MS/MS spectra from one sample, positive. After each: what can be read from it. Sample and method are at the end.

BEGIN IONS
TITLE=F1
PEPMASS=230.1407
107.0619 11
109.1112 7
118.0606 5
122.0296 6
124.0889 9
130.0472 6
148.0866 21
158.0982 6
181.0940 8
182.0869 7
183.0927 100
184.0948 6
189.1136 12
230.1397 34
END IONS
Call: Tentative composition C12H16N5+. This scan alone may not settle the call. Eluted at 8.6 min.

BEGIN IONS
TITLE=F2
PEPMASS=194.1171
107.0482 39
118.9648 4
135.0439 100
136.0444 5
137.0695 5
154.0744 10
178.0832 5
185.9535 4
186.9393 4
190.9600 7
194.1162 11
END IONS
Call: Composition C11H16NO2+; not identified further. This scan alone may not settle the call. Confidence 0.98. Eluted at 1.2 min.
Chance of each structure: (4-carboxyphenyl)methyl-trimethylazanium, C[N+](C)(C)Cc1ccc(C(=O)O)cc1 as [M]+, p=0.13; 2-phenyl-2-(trimethylazaniumyl)acetate, C[N+](C)(C)C(C(=O)[O-])c1ccccc1 as [M+H]+, p=0.03; C[N+](C)(C)CC(=O)c1ccc(O)cc1 as [M]+ (in silico), p=0.03; something else, p=0.81
Assigned peaks: 107.0482 C7H7O+ (loss of C4H9NO); 135.0439 C8H7O2+ (loss of C3H9N); 194.1162 C11H16NO2+ (precursor)

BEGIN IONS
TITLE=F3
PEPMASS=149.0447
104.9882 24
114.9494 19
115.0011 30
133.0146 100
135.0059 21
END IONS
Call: Tentative composition C6H13S2+. Confidence 0.54. Eluted at 5.4 min.
Chance of each structure for C6H12S2 [M+H]+: Allyl propyl disulfide, C=CCSSCCC, p=0.11; something else, p=0.89
Assigned peaks: 133.0146 C5H9S2+ (loss of CH4)

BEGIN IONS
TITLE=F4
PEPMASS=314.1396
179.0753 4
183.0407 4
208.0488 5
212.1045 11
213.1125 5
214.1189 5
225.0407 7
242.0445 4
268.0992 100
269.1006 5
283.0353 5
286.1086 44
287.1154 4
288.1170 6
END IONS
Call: Composition C18H20NO4+; not identified further. This scan alone may not settle the call. Eluted at 7.8 min.

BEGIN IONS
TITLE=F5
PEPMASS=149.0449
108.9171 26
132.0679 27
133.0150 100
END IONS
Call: Tentative composition C5H9O5+. This scan alone may not settle the call. Much of the strong signal is not assigned to this ion. Eluted at 5.4 min.

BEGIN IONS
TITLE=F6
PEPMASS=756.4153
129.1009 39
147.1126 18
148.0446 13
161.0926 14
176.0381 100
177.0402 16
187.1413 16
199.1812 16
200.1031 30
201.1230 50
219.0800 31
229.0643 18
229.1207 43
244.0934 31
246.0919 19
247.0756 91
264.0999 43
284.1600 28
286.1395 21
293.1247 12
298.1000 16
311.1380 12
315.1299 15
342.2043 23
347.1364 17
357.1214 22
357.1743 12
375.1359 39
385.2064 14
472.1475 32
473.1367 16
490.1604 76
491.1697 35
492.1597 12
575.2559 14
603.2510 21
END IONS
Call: Fragments with one fitting formula: 147.1126 C6H15N2O2+. Eluted at 6.7 min.

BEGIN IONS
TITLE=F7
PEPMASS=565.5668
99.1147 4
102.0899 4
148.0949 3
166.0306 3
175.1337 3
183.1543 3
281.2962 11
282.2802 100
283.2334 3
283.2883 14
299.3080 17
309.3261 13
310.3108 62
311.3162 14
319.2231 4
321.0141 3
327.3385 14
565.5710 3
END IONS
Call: Likely N-[2-(hexadecanoylamino)ethyl]octadecanamide, CCCCCCCCCCCCCCCCCC(=O)NCCNC(=O)CCCCCCCCCCCCCCC or a close isomer (C36H72N2O2, [M+H]+). Confidence 0.72. Eluted at 9.0 min.
Chance of each structure for C36H72N2O2 [M+H]+: N-[2-(hexadecanoylamino)ethyl]octadecanamide, CCCCCCCCCCCCCCCCCC(=O)NCCNC(=O)CCCCCCCCCCCCCCC, p=0.72; something else, p=0.28
Assigned peaks: 281.2962 C18H37N2+; 282.2802 C18H36NO+; 309.3261 C20H41N2+; 310.3108 C20H40NO+; 327.3385 C20H43N2O+; 565.5710 C36H73N2O2+ (precursor)

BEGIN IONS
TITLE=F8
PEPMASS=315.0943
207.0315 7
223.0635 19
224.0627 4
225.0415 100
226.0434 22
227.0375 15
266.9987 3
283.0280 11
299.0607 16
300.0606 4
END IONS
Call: Reads as siloxane background ion. Confidence 0.95. Eluted at 7.9 min.

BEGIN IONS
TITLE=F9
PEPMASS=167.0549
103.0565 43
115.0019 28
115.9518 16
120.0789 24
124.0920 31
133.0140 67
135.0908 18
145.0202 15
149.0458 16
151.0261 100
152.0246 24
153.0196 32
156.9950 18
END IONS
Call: Fragments with one fitting formula: 149.0458 C6H5N4O+. Eluted at 5.4 min.

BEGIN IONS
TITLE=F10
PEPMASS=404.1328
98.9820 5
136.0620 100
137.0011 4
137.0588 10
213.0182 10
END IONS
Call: [M+H]+ of C14H22N5O7P; a weak lead is B-Factor, CCCCOP(=O)(O)OC1C(CO)OC(n2cnc3c(N)ncnc32)C1O or something close to it. Confidence 0.51. Eluted at 5.5 min.
Chance of each structure for C14H22N5O7P [M+H]+: B-Factor, CCCCOP(=O)(O)OC1C(CO)OC(n2cnc3c(N)ncnc32)C1O, p=0.25; something else, p=0.75
Assigned peaks: 136.0620 C5H6N5+

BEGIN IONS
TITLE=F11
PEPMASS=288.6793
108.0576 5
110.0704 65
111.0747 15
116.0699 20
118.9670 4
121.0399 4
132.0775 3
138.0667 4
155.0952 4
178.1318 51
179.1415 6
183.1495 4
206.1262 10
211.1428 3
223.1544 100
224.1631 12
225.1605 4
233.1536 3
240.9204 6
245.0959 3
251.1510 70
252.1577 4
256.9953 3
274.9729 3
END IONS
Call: Not annotated. Eluted at 4.2 min.

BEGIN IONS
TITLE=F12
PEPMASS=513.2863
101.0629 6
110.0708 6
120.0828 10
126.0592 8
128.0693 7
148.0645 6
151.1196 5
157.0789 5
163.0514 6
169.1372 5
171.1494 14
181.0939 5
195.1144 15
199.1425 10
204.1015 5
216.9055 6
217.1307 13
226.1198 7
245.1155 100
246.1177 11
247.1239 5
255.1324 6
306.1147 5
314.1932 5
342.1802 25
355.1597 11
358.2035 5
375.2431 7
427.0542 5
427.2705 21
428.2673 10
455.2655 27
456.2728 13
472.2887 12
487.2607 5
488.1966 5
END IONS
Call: Fragments with one fitting formula: 171.1494 C9H19N2O+, 110.0708 C5H8N3+. Eluted at 4.9 min.

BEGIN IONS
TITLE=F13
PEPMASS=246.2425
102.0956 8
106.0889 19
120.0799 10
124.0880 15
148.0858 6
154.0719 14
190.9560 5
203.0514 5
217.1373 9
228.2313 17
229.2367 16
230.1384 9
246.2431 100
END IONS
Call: Tentative composition C14H32NO2+. Eluted at 5.6 min.

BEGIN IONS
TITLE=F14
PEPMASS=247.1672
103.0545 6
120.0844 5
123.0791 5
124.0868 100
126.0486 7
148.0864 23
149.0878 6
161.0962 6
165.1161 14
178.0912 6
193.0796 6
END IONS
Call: Tentative composition C12H19N6+. Confidence 0.74. Eluted at 8.3 min.
Assigned peaks: 103.0545 C8H7+; 124.0868 C6H10N3+; 148.0864 C8H10N3+ (loss of C4H9N3)

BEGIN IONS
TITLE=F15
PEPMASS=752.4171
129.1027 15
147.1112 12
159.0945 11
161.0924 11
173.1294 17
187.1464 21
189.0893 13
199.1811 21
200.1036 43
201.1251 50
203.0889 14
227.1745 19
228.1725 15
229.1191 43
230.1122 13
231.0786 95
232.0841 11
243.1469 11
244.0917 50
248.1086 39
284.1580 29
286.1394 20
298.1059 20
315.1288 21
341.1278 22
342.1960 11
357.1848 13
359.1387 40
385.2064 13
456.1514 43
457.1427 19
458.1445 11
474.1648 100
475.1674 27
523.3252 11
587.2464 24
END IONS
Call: Fragments with one fitting formula: 161.0924 C6H13N2O3+, 129.1027 C6H13N2O+. Eluted at 7.1 min.

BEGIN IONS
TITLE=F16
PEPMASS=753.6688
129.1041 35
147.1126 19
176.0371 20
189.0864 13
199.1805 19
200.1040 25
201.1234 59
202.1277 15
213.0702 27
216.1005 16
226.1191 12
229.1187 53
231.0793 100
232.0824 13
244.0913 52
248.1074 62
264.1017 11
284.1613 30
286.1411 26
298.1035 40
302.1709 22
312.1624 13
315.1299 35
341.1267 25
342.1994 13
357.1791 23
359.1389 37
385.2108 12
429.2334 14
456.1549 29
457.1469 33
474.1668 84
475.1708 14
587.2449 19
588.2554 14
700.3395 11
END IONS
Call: Fragments with one fitting formula: 147.1126 C6H15N2O2+. Eluted at 7.1 min.

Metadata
MS platform: maXis
Study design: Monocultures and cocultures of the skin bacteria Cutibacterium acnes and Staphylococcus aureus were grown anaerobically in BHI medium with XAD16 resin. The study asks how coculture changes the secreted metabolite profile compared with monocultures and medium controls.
Sample metadata: method: C18 reversed phase, maXis Q-TOF, ESI positive; run type: blank
Dataset: C.acnes and S.aureus BHI coculture Pre XAD
